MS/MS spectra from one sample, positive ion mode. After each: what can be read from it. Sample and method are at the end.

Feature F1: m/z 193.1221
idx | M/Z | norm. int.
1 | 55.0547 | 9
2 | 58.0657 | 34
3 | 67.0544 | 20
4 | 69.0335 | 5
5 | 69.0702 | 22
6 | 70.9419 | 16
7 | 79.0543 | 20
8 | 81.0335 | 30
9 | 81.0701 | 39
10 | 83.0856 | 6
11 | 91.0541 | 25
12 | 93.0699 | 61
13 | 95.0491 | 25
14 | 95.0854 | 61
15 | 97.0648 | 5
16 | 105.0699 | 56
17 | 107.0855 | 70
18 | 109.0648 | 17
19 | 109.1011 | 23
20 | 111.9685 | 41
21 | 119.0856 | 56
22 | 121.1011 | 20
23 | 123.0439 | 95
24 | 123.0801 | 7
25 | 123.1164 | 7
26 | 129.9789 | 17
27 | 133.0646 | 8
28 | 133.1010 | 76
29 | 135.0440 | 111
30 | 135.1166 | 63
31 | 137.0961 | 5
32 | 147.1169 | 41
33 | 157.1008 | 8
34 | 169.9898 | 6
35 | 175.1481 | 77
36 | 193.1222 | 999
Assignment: Tentatively Jasmonic acid, CCC=CCC1C(=O)CCC1CC(=O)O or a related isomer (C12H18O3, [M+H-H2O]+). RT = 371 s.
Peak assignments: 193.1222 = C12H17O2+ (precursor) | 157.1008 = C12H13+ loss of 2 H2O | 147.1169 = C11H15+ loss of CH2O2 | 137.0961 = C9H13O+ loss of C3H4O | 135.1166 = C10H15+ loss of C2H2O2 | 135.0440 = C8H7O2+ loss of C4H10 | 133.1010 = C10H13+ loss of C2H4O2 | 133.0646 = C9H9O+ loss of C3H8O | 123.1164 = C9H15+ loss of C3H2O2 | 123.0801 = C8H11O+ loss of C4H6O | 123.0439 = C7H7O2+ loss of C5H10 | 121.1011 = C9H13+ loss of C3H4O2 | 119.0856 = C9H11+ loss of C3H6O2 | 109.1011 = C8H13+ loss of C4H4O2 | 109.0648 = C7H9O+ loss of C5H8O | 107.0855 = C8H11+ loss of C4H6O2 | 105.0699 = C8H9+ loss of C4H8O2 | 97.0648 = C6H9O+ loss of C6H8O | 95.0854 = C7H11+ loss of C5H6O2 | 95.0491 = C6H7O+ loss of C6H10O | 93.0699 = C7H9+ loss of C5H8O2 | 91.0541 = C7H7+ loss of C5H10O2 | 83.0856 = C6H11+ loss of C6H6O2 | 81.0701 = C6H9+ loss of C6H8O2 | 81.0335 = C5H5O+ loss of C7H12O | 79.0543 = C6H7+ loss of C6H10O2 | 69.0702 = C5H9+ loss of C7H8O2 | 69.0335 = C4H5O+ loss of C8H12O | 67.0544 = C5H7+ loss of C7H10O2 | 55.0547 = C4H7+ loss of C8H10O2
Candidates for C12H18O3 [M+H-H2O]+, with the chance of each: 0.13 Jasmonic acid, CCC=CCC1C(=O)CCC1CC(=O)O | 0.87 none of these

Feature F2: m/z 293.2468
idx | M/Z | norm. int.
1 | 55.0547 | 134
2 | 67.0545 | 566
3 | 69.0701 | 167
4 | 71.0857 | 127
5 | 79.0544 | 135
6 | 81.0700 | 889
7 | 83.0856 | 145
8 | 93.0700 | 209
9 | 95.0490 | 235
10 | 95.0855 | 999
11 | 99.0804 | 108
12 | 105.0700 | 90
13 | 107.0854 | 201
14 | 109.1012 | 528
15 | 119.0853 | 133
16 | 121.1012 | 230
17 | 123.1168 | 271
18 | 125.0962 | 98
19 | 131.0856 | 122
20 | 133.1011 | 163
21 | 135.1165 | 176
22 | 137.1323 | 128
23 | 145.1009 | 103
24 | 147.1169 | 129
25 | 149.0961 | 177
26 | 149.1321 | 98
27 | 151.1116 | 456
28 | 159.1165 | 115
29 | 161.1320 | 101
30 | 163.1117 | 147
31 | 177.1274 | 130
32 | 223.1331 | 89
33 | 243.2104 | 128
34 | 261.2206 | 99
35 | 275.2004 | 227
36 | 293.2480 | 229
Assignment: A weak lead: FA 18:3 methyl ester, C19H32O2, [M+H]+. RT = 375 s.
Peak assignments: 293.2480 = C19H33O2+ (precursor) | 261.2206 = C18H29O+ loss of CH4O | 243.2104 = C18H27+ loss of CH6O2 | 177.1274 = C12H17O+ loss of C7H16O | 163.1117 = C11H15O+ loss of C8H18O | 161.1320 = C12H17+ loss of C7H16O2 | 159.1165 = C12H15+ loss of C7H18O2 | 151.1116 = C10H15O+ loss of C9H18O | 149.1321 = C11H17+ loss of C8H16O2 | 149.0961 = C10H13O+ loss of C9H20O | 147.1169 = C11H15+ loss of C8H18O2 | 145.1009 = C11H13+ loss of C8H20O2 | 137.1323 = C10H17+ loss of C9H16O2 | 135.1165 = C10H15+ loss of C9H18O2 | 133.1011 = C10H13+ loss of C9H20O2 | 131.0856 = C10H11+ loss of C9H22O2 | 125.0962 = C8H13O+ loss of C11H20O | 123.1168 = C9H15+ loss of C10H18O2 | 121.1012 = C9H13+ loss of C10H20O2 | 119.0853 = C9H11+ loss of C10H22O2 | 109.1012 = C8H13+ loss of C11H20O2 | 107.0854 = C8H11+ loss of C11H22O2 | 105.0700 = C8H9+ loss of C11H24O2 | 99.0804 = C6H11O+ loss of C13H22O | 95.0855 = C7H11+ loss of C12H22O2 | 95.0490 = C6H7O+ loss of C13H26O | 93.0700 = C7H9+ | 83.0856 = C6H11+ | 81.0700 = C6H9+ | 79.0544 = C6H7+ | 71.0857 = C5H11+ | 69.0701 = C5H9+ | 67.0545 = C5H7+ | 55.0547 = C4H7+

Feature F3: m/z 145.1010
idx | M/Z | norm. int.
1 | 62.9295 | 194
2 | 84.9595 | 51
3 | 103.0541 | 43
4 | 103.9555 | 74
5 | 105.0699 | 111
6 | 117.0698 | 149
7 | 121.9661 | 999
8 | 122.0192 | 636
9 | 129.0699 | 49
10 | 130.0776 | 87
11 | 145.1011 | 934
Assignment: Ion formula probably C11H13+. This spectrum alone may not be enough to confirm it. Some main peaks are unassigned, so the spectrum may be mixed. RT = 372 s

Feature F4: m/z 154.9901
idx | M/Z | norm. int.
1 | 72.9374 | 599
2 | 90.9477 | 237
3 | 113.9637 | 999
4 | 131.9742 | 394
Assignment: Likely inorganic or metal-containing ion. RT = 376 s

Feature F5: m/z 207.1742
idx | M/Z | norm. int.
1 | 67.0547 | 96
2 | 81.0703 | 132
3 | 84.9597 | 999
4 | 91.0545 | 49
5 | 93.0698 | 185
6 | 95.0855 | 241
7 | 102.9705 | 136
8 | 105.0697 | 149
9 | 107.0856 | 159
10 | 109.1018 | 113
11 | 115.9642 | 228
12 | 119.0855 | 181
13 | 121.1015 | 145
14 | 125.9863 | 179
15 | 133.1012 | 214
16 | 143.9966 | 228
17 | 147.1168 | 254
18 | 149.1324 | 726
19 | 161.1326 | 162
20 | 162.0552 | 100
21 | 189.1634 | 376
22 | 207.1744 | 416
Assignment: The ion is C14H23O+. RT = 373 s.
Peak assignments: 207.1744 = C14H23O+ (precursor) | 189.1634 = C14H21+ loss of H2O | 161.1326 = C12H17+ loss of C2H6O | 149.1324 = C11H17+ loss of C3H6O | 147.1168 = C11H15+ loss of C3H8O | 133.1012 = C10H13+ loss of C4H10O | 121.1015 = C9H13+ loss of C5H10O | 119.0855 = C9H11+ loss of C5H12O | 109.1018 = C8H13+ loss of C6H10O | 107.0856 = C8H11+ loss of C6H12O | 105.0697 = C8H9+ loss of C6H14O | 95.0855 = C7H11+ loss of C7H12O | 93.0698 = C7H9+ loss of C7H14O | 91.0545 = C7H7+ loss of C7H16O | 81.0703 = C6H9+ loss of C8H14O | 67.0547 = C5H7+ loss of C9H16O

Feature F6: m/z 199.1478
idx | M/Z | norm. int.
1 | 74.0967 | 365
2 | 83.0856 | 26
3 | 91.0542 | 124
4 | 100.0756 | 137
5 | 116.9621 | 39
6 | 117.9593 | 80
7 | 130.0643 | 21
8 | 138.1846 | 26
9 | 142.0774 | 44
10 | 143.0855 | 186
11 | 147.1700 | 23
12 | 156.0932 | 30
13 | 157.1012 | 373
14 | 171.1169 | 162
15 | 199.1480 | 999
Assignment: Ion formula probably C15H19+. RT = 369 s.
Peak assignments: 199.1480 = C15H19+ (precursor) | 171.1169 = C13H15+ loss of C2H4 | 157.1012 = C12H13+ loss of C3H6 | 143.0855 = C11H11+ loss of C4H8 | 142.0774 = C11H10+• | 91.0542 = C7H7+ loss of C8H12 | 83.0856 = C6H11+ loss of C9H8

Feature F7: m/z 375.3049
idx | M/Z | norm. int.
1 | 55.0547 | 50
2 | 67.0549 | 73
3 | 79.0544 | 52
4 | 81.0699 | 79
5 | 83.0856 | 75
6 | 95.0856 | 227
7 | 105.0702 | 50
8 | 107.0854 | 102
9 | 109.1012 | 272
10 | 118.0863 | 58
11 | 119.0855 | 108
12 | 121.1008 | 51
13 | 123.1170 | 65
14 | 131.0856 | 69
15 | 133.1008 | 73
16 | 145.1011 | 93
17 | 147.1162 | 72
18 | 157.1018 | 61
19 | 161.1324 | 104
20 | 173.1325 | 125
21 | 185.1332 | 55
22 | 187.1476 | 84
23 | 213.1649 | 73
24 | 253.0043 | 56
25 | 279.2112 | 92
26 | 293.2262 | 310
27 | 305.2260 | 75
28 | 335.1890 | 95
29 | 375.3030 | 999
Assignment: Ion formula probably C28H39+. This ion alone may not settle the call. RT = 369 s.
Peak assignments: 375.3030 = C28H39+ (precursor) | 305.2260 = C23H29+ loss of C5H10 | 293.2262 = C22H29+ loss of C6H10 | 279.2112 = C21H27+ loss of C7H12 | 187.1476 = C14H19+ loss of C14H20 | 185.1332 = C14H17+ loss of C14H22 | 173.1325 = C13H17+ | 161.1324 = C12H17+ | 157.1018 = C12H13+ | 147.1162 = C11H15+ | 145.1011 = C11H13+ | 133.1008 = C10H13+ | 131.0856 = C10H11+ | 123.1170 = C9H15+ | 121.1008 = C9H13+ | 119.0855 = C9H11+ | 109.1012 = C8H13+ | 107.0854 = C8H11+ | 105.0702 = C8H9+ | 95.0856 = C7H11+ | 83.0856 = C6H11+ | 81.0699 = C6H9+ | 79.0544 = C6H7+ | 67.0549 = C5H7+ | 55.0547 = C4H7+

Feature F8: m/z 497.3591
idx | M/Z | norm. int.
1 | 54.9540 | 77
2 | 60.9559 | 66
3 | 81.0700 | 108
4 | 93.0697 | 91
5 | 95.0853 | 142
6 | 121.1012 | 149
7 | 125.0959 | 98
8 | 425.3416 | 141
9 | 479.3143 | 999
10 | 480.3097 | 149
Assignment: Small ions: 121.1012 C9H13+, 95.0853 C7H11+, 93.0697 C7H9+, 81.0700 C6H9+. No confident formula. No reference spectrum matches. RT = 372 s

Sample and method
Sample origin: Mus musculus
Mass spectrometer: Q Exactive
Study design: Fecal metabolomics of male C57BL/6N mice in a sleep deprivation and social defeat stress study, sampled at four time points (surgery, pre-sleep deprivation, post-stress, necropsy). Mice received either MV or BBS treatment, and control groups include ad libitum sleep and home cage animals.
Latitude and longitude as deposited: 42.06 N, 87.67 W
Extract: methanol-water (1:1)
Method: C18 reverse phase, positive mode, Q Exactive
Strain: C57BL/6N
Treatment: BBS (control)
Material: stool
Time: post stress
Sleep: sleep deprivation
Dataset: ONR Primary - Stool
Keywords: sleep, GNPS, ONR, Stool, Metabolomics
